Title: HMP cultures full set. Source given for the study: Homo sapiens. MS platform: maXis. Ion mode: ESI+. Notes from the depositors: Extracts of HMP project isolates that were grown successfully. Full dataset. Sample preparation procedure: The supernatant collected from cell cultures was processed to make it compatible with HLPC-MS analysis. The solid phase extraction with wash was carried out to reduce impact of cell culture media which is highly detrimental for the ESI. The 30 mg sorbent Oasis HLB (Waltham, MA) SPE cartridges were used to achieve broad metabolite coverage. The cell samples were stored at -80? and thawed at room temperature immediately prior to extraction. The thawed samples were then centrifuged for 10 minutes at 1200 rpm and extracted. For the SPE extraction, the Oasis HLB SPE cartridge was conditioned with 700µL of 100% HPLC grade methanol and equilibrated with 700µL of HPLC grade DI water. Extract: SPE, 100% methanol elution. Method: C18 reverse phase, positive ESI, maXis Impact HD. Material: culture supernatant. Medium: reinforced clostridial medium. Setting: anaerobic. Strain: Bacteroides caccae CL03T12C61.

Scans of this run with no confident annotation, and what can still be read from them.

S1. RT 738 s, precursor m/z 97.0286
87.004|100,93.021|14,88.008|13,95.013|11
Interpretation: Best ion formula, uncertain: C5H5O2+. This scan alone may not settle the call.

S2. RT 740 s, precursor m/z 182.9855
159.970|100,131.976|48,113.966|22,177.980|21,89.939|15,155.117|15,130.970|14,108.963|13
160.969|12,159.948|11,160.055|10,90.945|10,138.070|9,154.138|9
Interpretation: Reads as inorganic or metal-containing ion. This scan alone may not settle the call.

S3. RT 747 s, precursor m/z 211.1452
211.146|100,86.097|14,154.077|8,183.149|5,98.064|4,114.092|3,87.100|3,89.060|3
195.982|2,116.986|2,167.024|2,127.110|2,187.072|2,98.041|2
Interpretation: Mass differences fit CO to 183.149. Low-mass fragments fit 114.092 C6H12NO+, 89.060 C4H9O2+, 86.097 C5H12N+. Possible markers: 89.060 (polyethylene glycol unit), 86.097 (leucine or isoleucine immonium).

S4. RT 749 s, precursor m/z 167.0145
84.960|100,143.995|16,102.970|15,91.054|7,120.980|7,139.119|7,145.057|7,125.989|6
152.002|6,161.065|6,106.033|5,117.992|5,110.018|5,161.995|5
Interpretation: Reads as inorganic or metal-containing ion.

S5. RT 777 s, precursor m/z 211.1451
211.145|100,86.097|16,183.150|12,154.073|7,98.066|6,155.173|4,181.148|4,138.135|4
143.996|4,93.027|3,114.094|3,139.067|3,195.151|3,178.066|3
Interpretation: Mass differences fit CO to 183.150. Assigned ions: 183.150 C10H19N2O+, 86.097 C5H12N+. Likely formula C11H18N2O2 ([M+H]+, ion C11H19N2O2+).
